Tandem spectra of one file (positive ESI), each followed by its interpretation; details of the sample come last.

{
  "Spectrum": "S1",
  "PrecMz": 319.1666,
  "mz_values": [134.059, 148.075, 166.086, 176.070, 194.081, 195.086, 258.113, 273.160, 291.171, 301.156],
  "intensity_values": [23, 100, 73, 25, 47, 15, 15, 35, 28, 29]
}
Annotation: Tentative composition C17H23N2O4+. A better scan would help confirm this. Elutes at 251 s.
Peak assignments: 134.059 C8H8NO+; 148.075 C9H10NO+; 166.086 C9H12NO2+; 176.070 C10H10NO2+; 194.081 C10H12NO3+; 258.113 C15H16NO3+; 273.160 C16H21N2O2+; 291.171 C16H23N2O3+; 301.156 C17H21N2O3+

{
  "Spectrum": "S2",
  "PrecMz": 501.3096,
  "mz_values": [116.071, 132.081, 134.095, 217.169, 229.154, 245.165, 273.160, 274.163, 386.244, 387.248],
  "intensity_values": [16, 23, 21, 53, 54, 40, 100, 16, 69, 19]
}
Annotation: Low-mass fragments fit 132.081 C9H10N+, 116.071 C5H10NO2+. No formula scored well. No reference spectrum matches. Elutes at 266 s.

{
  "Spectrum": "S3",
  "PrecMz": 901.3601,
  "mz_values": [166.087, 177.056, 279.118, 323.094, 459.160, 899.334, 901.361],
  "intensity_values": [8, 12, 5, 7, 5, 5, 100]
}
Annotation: Tentative composition C48H54N4NaO12+. This ion alone may not settle the call. Elutes at 273 s.
Peak assignments: 166.087 C9H12NO2+; 177.056 C10H9O3+; 901.361 C48H54N4NaO12+ precursor

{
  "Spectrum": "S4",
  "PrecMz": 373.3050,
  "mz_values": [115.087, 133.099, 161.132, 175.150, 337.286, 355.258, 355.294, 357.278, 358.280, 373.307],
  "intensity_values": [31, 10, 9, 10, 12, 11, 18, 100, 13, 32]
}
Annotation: Precursor loses H2O to 355.294, 2 H2O to 337.286. Low-mass fragments fit 161.132 C12H17+, 115.087 C5H11N2O+. No formula scored well. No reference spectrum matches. Elutes at 319 s.

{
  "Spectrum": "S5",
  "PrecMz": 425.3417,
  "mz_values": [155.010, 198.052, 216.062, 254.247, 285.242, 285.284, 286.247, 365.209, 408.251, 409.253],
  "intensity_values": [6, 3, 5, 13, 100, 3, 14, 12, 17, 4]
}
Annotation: Tentative composition C29H45O2+. This spectrum alone may not be enough to confirm it. Some main peaks are unassigned, so the spectrum may be mixed. Elutes at 344 s.

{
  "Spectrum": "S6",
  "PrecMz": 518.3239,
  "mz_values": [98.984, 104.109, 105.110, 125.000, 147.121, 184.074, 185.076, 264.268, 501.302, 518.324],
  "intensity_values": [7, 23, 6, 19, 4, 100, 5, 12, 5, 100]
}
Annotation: Likely formula C26H48NO7P ([M+H]+, ion C26H49NO7P+). Class: Glycerophospholipids. Elutes at 356 s.
Peak assignments: 98.984 H4O4P+; 125.000 C2H6O4P+; 184.074 C5H15NO4P+; 264.268 C18H34N+; 518.324 C26H49NO7P+ precursor

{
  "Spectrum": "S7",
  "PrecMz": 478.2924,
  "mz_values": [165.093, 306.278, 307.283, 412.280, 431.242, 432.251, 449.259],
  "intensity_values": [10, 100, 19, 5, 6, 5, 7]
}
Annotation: [M+H]+ of C23H44NO7P; a weak lead is GP-NAE 18:2, CCCCCC=CCC=CCCCCCCCC(=O)NCCOP(=O)(O)OCC(O)CO or something close to it. Class: Glycerophospholipids. Elutes at 360 s.
Ranked candidates for C23H44NO7P [M+H]+: 0.65 GP-NAE 18:2, CCCCCC=CCC=CCCCCCCCC(=O)NCCOP(=O)(O)OCC(O)CO; 0.35 none of these
Peak assignments: 306.278 C20H36NO+; 412.280 C19H43NO6P+; 432.251 C21H39NO6P+

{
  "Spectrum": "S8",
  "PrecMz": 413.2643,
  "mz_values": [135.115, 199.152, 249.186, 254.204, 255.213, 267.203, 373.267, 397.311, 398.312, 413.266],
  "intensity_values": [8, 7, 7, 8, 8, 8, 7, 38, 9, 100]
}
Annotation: Ion formula C24H38NaO4+; adduct and structure open. A better scan would help confirm this. Elutes at 365 s.

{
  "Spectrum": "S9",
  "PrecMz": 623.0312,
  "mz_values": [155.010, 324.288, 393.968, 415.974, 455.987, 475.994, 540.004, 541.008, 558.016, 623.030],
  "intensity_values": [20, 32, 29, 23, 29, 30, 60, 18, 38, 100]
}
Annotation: No formula scored well. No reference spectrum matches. Elutes at 389 s.

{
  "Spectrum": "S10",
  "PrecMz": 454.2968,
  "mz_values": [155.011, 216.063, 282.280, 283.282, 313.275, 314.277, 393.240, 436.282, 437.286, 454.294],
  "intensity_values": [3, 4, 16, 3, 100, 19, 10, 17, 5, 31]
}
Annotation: A weak lead: LPE 16:0, C21H44NO7P, [M+H]+. Elutes at 409 s.
Peak assignments: 216.063 C5H15NO6P+; 282.280 C18H36NO+; 313.275 C19H37O3+; 393.240 C19H38O6P+; 436.282 C21H43NO6P+; 454.294 C21H45NO7P+ precursor

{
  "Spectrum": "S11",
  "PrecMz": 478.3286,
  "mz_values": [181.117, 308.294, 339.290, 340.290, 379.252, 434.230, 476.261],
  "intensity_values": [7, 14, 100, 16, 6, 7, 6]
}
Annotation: A weak lead: LPC 16:0, C24H50NO7P, [M+H-H2O]+. This ion alone may not settle the call. Elutes at 415 s.
Peak assignments: 308.294 C20H38NO+; 339.290 C21H39O3+

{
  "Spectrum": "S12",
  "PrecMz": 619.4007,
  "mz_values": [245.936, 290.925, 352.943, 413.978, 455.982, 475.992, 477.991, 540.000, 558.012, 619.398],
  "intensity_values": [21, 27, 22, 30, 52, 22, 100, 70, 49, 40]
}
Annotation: Ion formula C39H55O6+; adduct and structure open. A better scan would help confirm this. Some main peaks are unassigned, so the spectrum may be mixed. Elutes at 492 s.

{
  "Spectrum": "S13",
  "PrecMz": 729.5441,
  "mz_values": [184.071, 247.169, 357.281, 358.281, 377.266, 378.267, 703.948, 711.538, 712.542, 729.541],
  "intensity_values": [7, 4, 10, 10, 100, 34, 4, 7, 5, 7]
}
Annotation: Tentative composition C48H73O5+. This ion alone may not settle the call. Elutes at 522 s.
Peak assignments: 247.169 C16H23O2+; 377.266 C23H37O4+; 711.538 C48H71O4+; 729.541 C48H73O5+ precursor

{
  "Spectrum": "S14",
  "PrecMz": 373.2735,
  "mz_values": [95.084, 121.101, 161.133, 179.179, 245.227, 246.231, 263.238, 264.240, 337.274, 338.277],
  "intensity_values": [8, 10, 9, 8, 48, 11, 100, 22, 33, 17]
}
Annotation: Tentative composition C24H37O3+. Elutes at 524 s.
Peak assignments: 95.084 C7H11+; 121.101 C9H13+; 161.133 C12H17+; 179.179 C13H23+; 245.227 C18H29+; 263.238 C18H31O+

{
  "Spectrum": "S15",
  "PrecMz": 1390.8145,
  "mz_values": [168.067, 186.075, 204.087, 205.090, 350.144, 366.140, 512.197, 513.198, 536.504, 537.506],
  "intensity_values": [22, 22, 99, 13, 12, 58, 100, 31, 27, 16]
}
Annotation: Likely formula C66H120N2O28 ([M+H]+, ion C66H121N2O28+). Class: Sphingolipids. What was isolated is the M+1 isotope of that ion. Elutes at 622 s.

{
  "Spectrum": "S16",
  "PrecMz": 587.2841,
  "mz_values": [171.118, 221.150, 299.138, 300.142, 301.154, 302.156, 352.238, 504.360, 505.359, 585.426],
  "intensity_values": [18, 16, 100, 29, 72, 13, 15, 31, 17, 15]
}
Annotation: Low-mass fragments fit 171.118 C13H15+. No formula scored well. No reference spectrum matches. Elutes at 645 s.

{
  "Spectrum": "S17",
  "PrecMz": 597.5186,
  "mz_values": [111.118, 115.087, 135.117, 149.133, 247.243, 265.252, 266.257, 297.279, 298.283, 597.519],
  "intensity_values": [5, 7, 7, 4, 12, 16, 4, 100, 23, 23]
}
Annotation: Low-mass fragments fit 135.117 C10H15+, 115.087 C5H11N2O+. No formula scored well. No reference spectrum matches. Elutes at 689 s.

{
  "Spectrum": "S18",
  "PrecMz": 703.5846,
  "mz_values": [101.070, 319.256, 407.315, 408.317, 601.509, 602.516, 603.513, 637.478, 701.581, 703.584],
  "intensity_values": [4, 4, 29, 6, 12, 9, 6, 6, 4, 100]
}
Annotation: Tentative composition C42H80NaO6+. A better scan would help confirm this. Elutes at 790 s.

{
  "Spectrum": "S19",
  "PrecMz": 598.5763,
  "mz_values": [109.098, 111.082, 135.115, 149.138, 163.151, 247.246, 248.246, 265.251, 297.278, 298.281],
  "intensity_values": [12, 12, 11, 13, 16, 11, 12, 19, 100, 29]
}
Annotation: Tentative composition C37H76NO4+. Elutes at 814 s.
Peak assignments: 265.251 C18H33O+; 297.278 C19H37O2+

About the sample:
Sample origin: Homo sapiens
Instrument: maXis
Study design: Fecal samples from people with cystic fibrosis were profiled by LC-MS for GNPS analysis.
Clinical group: cystic fibrosis
Material: feces
Data set: CF Fecal study
MassIVE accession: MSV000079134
